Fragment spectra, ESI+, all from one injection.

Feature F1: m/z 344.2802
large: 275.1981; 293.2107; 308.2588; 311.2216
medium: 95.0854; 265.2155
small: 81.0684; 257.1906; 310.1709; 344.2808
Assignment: Tentative composition C19H38NO4+. A better scan would help confirm this. Some main peaks are unassigned, so the spectrum may be mixed. tR 4.6 min.

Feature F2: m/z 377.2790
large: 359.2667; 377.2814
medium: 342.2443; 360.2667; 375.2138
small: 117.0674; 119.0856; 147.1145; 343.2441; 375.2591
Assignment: Composition C22H37N2O3+; not identified further. A better scan would help confirm this. tR 4.6 min.

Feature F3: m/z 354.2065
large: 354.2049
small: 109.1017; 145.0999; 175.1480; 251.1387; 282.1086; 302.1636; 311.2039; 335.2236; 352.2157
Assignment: Tentative composition C22H28NO3+. tR 4.6 min.

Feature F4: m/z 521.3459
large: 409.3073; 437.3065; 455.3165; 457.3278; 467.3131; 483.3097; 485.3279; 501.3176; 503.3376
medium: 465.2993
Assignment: Composition C30H49O7+; not identified further. A better scan would help confirm this. tR 4.7 min.

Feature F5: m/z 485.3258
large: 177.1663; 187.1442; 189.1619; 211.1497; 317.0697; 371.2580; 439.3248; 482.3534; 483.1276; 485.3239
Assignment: Tentative composition C30H45O5+. tR 4.7 min.

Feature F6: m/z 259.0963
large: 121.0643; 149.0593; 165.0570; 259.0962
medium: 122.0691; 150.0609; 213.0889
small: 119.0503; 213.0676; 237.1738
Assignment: Likely formula C15H14O4 ([M+H]+, ion C15H15O4+). A better scan would help confirm this. Estimated probability 0.76. tR 4.7 min.
Peak formulas, by exact mass: 121.0643 C8H9O+; 149.0593 C9H9O2+; 259.0962 C15H15O4+ (precursor)

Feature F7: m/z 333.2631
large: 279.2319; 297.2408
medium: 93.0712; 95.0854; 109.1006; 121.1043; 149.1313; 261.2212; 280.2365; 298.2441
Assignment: Likely formula C18H36O5 ([M+H]+, ion C18H37O5+). A better scan would help confirm this. Estimated probability 0.70. tR 4.7 min.
Peak formulas, by exact mass: 95.0854 C7H11+; 109.1006 C8H13+; 261.2212 C18H29O+ loss of H8O4; 279.2319 C18H31O2+ loss of 3 H2O

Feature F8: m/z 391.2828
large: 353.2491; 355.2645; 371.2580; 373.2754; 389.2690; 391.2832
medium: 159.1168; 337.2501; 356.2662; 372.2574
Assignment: Composition C24H39O4+; not identified further. tR 4.7 min.

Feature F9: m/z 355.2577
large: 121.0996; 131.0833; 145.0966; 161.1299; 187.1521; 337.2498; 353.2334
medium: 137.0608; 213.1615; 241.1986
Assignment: Low-mass fragments fit 145.0966 C6H13N2O2+. tR 4.7 min.

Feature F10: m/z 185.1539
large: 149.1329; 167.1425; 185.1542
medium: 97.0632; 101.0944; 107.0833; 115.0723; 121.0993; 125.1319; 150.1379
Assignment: Tentatively gamma-Undecalactone, CCCCCCCC1CCC(=O)O1 or a related isomer (C11H20O2, [M+H]+). Estimated probability 0.57. tR 4.8 min.
Peak formulas, by exact mass: 125.1319 C9H17+ loss of C2H4O2; 149.1329 C11H17+ loss of 2 H2O; 167.1425 C11H19O+ loss of H2O; 185.1542 C11H21O2+ (precursor)

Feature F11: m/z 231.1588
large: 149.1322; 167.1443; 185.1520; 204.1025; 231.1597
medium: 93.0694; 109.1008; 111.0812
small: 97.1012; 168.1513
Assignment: Likely formula C12H22O4 ([M+H]+, ion C12H23O4+). tR 4.8 min.

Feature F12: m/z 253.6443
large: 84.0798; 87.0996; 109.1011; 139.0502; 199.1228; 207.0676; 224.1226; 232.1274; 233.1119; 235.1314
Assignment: No confident match or formula. tR 4.8 min.

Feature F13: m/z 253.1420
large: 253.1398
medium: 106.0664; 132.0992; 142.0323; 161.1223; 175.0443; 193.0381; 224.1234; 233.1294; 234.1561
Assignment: Not annotated. tR 4.8 min.

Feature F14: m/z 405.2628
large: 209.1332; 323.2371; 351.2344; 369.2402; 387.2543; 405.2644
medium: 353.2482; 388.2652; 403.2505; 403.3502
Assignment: Likely formula C24H36O5 ([M+H]+, ion C24H37O5+). tR 4.8 min.

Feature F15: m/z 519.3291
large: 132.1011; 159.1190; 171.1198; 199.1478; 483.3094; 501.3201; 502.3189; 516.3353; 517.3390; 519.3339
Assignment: Not annotated. tR 4.9 min.

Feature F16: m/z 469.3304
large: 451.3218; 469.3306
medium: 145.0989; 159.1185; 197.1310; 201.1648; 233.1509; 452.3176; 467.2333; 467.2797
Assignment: Composition C30H45O4+; not identified further. tR 4.9 min.

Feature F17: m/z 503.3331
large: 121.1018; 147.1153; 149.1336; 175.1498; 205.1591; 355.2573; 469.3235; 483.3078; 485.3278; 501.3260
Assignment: Tentative composition C28H48NaO6+. A better scan would help confirm this. tR 4.9 min.

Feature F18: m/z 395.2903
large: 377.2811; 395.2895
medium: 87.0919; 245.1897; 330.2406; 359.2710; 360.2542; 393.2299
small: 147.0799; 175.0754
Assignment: Likely formula C22H38N2O4 ([M+H]+, ion C22H39N2O4+). A better scan would help confirm this. Estimated probability 0.74. tR 4.9 min.
Peak formulas, by exact mass: 87.0919 C4H11N2+; 147.0799 C10H11O+; 175.0754 C11H11O2+; 245.1897 C17H25O+; 360.2542 C22H34NO3+ loss of H2O + NH3; 377.2811 C22H37N2O3+ loss of H2O; 395.2895 C22H39N2O4+ (precursor)

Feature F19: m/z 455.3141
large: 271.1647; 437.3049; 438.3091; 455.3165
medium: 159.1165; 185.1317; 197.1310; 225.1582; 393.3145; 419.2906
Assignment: Composition C29H43O4+; not identified further. A better scan would help confirm this. Estimated probability 0.95. tR 4.9 min.
Peak formulas, by exact mass: 159.1165 C12H15+; 185.1317 C14H17+; 393.3145 C28H41O+ loss of CH2O3; 437.3049 C29H41O3+ loss of H2O; 455.3165 C29H43O4+ (precursor)

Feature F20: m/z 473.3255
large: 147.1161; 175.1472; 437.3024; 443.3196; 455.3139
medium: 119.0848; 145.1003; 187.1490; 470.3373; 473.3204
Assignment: Tentative composition C29H45O5+. tR 4.9 min.

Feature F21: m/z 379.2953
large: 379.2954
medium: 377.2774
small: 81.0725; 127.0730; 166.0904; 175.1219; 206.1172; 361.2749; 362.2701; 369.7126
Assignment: Tentative composition C22H39N2O3+. tR 4.9 min.

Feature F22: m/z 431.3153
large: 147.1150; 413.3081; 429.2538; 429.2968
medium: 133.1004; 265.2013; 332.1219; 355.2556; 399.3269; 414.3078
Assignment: Tentative composition C27H43O4+. Some main peaks are unassigned, so the spectrum may be mixed. tR 4.9 min.

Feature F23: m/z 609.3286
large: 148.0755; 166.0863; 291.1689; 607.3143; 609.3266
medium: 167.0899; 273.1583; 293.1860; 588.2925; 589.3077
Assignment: Likely formula C33H44N4O7 ([M+H]+, ion C33H45N4O7+). A better scan would help confirm this. Estimated probability 0.78. tR 4.9 min.
Structure candidates for C33H44N4O7 [M+H]+, most likely first: CCC1=C(C)C(Cc2[nH]c(Cc3[nH]c(CC4NC(=O)C(C)=C4CCO)c(C)c3CCC(=O)O)c(CCC(=O)O)c2C)NC1=O, p=0.22; CC=C1C(=O)NC(Cc2[nH]c(Cc3[nH]c(=CC4NC(=O)C(C)C4CC)c(=CO)c3CCC(=O)O)c(CCC(=O)O)c2C)C1C, p=0.03; CCC1C(=O)NC(Cc2[nH]c(Cc3[nH]c(C=C4NC(=O)C(C)C4CC)c(C)c3CCC(=O)O)c(CCC(=O)O)c2C)C1=CO, p=0.03; other, p=0.72
Peak formulas, by exact mass: 148.0755 C9H10NO+; 166.0863 C9H12NO2+; 293.1860 C16H25N2O3+; 609.3266 C33H45N4O7+ (precursor)

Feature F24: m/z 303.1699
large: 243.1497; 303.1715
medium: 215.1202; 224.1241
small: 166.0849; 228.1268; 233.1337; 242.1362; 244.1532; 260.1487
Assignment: Composition C17H23N2O3+; not identified further. A better scan would help confirm this. tR 5.0 min.

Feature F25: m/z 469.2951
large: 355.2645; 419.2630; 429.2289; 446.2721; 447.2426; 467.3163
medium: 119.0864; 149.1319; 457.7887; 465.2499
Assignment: Low-mass fragments fit 149.1319 C11H17+. tR 5.0 min.

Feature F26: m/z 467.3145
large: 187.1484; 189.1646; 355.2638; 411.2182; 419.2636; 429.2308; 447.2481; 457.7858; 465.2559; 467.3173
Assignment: Tentative composition C30H43O4+. A better scan would help confirm this. Some main peaks are unassigned, so the spectrum may be mixed. tR 5.0 min.

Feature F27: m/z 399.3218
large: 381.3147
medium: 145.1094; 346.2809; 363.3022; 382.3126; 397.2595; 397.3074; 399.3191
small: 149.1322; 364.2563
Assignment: Tentative composition C22H43N2O4+. tR 5.0 min.

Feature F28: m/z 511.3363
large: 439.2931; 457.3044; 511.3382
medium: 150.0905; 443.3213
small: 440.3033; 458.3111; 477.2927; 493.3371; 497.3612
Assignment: Losses from the precursor: 3 H2O to 457.3044. tR 5.0 min.

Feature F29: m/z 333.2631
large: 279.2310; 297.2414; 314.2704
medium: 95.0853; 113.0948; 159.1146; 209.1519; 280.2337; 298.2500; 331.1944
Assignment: Likely formula C18H36O5 ([M+H]+, ion C18H37O5+). tR 5.1 min.

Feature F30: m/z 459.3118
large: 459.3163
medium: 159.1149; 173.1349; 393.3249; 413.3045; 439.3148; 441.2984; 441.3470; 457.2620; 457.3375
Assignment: No confident match or formula. tR 5.1 min.

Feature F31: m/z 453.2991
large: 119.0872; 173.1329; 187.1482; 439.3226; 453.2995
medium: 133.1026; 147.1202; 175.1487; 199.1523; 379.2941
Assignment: Composition C29H41O4+; not identified further. tR 5.1 min.

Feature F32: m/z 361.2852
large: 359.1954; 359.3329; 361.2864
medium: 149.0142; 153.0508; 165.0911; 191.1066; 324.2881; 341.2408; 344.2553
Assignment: Tentative composition C22H37N2O2+. A better scan would help confirm this. tR 5.1 min.

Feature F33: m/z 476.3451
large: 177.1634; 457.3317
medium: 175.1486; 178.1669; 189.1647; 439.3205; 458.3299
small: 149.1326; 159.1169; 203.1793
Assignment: Tentative composition C29H47O5+. The selected precursor is its M+1 isotope peak. Estimated probability 0.68. tR 5.2 min.

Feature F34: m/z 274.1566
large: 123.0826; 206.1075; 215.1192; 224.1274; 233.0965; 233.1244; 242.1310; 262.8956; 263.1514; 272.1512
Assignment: Losses from the precursor: CH4O to 242.1310. tR 5.2 min.

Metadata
Species: Mus musculus
Instrument: maXis
Run details: health: no IgA; time: 4 months; treatment: normal chow diet; method: reverse phase C18, ESI positive, maXis Impact HD; extract: ethanol-water (9:1); antibiotics: none; material: feces; strain: FVB
Study: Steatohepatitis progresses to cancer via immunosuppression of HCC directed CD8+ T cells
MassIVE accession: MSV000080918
